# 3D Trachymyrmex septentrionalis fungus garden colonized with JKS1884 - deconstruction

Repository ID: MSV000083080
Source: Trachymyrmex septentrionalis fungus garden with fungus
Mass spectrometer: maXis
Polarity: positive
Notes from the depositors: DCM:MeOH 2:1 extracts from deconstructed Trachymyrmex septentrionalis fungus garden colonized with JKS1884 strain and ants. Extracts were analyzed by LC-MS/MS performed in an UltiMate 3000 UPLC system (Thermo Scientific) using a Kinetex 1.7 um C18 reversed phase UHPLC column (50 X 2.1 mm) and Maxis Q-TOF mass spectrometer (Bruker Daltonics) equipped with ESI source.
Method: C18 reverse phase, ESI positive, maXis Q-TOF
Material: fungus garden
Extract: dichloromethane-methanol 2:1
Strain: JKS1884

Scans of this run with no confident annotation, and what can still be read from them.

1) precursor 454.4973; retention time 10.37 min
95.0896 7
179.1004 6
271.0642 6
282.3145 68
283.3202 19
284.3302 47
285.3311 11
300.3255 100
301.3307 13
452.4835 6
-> Tentative composition C30H64NO+. A better scan would help confirm this. (p = 0.76)

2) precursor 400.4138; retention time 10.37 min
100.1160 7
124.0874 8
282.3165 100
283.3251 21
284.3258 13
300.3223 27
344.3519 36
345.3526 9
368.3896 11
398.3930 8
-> Mass differences fit CH4O to 368.3896, C4H8 to 344.3519. Formula candidates: C25H54NO2+ (score 0.29, explains 35%). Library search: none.

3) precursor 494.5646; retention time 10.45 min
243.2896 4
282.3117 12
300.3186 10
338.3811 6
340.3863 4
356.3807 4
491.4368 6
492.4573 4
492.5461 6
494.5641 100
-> Tentative composition C34H72N+.

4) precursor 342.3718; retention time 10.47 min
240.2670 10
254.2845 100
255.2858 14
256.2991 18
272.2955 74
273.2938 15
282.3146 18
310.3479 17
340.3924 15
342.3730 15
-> Mass differences fit CH4O to 310.3479. Formula candidates: C22H48NO+ (score 0.62, explains 47%). The first would be C22H47NO as [M+H]+. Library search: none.

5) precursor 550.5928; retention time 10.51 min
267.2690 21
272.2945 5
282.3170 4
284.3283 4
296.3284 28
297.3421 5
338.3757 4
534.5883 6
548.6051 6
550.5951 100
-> Tentative composition C37H76NO+. A better scan would help confirm this.

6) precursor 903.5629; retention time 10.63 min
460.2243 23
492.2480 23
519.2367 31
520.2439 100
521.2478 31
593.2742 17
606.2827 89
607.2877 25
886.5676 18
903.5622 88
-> Tentative composition C55H75N4O7+. This spectrum alone may not be enough to confirm it. (p = 0.58)

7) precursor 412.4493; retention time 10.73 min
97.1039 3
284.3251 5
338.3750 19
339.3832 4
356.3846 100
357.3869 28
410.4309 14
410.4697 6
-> Tentative composition C27H58NO+. A better scan would help confirm this. Some main peaks are unassigned, so the spectrum may be mixed.

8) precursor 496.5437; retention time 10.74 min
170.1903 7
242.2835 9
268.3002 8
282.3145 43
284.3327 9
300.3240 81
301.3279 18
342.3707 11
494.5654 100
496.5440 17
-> Tentative composition C33H70NO+.

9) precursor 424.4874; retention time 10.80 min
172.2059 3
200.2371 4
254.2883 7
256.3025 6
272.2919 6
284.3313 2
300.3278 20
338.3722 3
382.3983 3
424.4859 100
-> Tentative composition C29H62N+.

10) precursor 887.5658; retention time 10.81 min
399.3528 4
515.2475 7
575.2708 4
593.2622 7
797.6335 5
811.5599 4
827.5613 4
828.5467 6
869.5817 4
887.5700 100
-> Tentative composition C55H75N4O6+. A better scan would help confirm this.

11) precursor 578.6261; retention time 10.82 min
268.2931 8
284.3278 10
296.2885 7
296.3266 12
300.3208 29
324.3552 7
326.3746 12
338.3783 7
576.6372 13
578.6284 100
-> Tentative composition C39H80NO+. A better scan would help confirm this.

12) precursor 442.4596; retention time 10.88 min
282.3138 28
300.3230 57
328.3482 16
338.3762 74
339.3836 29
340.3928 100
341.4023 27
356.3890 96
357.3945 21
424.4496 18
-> Mass differences fit H2O to 424.4496. Tentative composition C28H60NO2+. A better scan would help confirm this.

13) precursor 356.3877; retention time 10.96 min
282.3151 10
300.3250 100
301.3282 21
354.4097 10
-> Mass differences fit C4H8 to 300.3250. Tentative composition C23H50NO+. May be an in-source fragment. (p = 0.53)

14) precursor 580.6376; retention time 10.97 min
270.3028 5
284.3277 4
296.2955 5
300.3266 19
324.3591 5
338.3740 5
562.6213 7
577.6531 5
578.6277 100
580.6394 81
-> Tentative composition C39H82NO+.

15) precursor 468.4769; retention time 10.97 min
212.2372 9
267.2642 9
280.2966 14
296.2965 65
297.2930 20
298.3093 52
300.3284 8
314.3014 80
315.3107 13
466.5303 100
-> Tentative composition C30H62NO2+. A better scan would help confirm this. Some main peaks are unassigned, so the spectrum may be mixed.

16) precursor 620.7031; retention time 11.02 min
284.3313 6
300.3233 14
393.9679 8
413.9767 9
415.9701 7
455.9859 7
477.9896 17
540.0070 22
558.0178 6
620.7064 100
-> Reads as inorganic or metal-containing ion. A better scan would help confirm this. (p = 0.76)

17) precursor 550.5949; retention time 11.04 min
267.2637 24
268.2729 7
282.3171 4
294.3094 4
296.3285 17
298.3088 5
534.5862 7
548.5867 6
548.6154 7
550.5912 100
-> Tentative composition C37H76NO+. A better scan would help confirm this.

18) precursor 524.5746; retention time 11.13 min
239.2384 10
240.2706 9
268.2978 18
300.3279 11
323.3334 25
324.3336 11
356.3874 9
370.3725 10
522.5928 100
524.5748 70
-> Tentative composition C35H74NO+. A better scan would help confirm this.

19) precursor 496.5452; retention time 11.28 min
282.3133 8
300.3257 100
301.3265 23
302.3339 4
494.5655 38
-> Tentative composition C33H70NO+. A better scan would help confirm this. (p = 0.90)

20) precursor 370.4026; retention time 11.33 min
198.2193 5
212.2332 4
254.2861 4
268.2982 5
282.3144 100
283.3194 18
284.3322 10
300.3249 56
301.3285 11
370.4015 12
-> Tentative composition C24H52NO+. A better scan would help confirm this.

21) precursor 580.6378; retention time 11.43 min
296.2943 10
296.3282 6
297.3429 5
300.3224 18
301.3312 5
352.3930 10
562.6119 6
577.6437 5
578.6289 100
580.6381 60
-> Tentative composition C39H82NO+. A better scan would help confirm this.

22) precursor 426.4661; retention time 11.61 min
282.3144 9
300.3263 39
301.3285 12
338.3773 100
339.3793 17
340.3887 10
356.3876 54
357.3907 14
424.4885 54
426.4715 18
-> Tentative composition C28H60NO+. A better scan would help confirm this. (p = 0.79)

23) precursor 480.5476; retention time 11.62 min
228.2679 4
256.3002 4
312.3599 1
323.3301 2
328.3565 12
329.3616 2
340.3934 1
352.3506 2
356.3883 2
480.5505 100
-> Tentative composition C33H70N+. A better scan would help confirm this.

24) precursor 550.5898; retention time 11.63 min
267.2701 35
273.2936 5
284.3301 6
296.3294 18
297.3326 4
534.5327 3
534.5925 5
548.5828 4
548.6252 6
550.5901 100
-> Tentative composition C37H76NO+. A better scan would help confirm this.

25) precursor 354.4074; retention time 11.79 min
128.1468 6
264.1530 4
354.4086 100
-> Tentative composition C24H52N+. A better scan would help confirm this.

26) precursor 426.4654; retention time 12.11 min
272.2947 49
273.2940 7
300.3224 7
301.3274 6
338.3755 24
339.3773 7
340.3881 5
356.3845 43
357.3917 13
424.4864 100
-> Tentative composition C28H60NO+. A better scan would help confirm this. Some main peaks are unassigned, so the spectrum may be mixed.

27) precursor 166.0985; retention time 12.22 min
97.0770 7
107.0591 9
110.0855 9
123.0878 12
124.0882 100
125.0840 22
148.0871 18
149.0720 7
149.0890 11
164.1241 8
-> Mass differences fit C2H2O to 124.0882. Likely formula C8H11N3O ([M+H]+, ion C8H12N3O+).

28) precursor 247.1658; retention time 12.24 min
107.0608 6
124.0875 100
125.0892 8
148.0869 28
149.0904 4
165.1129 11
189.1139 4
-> Tentative composition C12H19N6+. (p = 0.74)

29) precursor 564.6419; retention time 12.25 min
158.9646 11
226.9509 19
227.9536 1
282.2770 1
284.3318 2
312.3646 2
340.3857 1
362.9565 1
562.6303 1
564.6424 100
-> Tentative composition C39H82N+. A better scan would help confirm this.

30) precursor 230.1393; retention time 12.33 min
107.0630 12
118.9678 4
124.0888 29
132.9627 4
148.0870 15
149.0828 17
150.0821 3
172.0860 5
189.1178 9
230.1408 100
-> Tentative composition C12H16N5+. A better scan would help confirm this.

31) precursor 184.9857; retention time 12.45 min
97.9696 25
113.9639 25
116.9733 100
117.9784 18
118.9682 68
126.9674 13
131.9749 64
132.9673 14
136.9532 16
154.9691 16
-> Reads as inorganic or metal-containing ion. (p = 0.80)

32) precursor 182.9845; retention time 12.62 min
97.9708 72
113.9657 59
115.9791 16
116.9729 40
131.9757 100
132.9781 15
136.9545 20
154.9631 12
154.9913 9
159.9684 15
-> Reads as inorganic or metal-containing ion. (p = 0.80)

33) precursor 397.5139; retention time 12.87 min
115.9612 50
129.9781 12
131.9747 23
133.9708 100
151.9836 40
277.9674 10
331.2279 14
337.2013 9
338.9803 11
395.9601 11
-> Reads as inorganic or metal-containing ion. A better scan would help confirm this. (p = 0.78)

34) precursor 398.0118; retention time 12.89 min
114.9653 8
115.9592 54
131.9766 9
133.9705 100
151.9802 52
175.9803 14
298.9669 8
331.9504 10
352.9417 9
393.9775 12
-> Reads as inorganic or metal-containing ion. (p = 0.80)
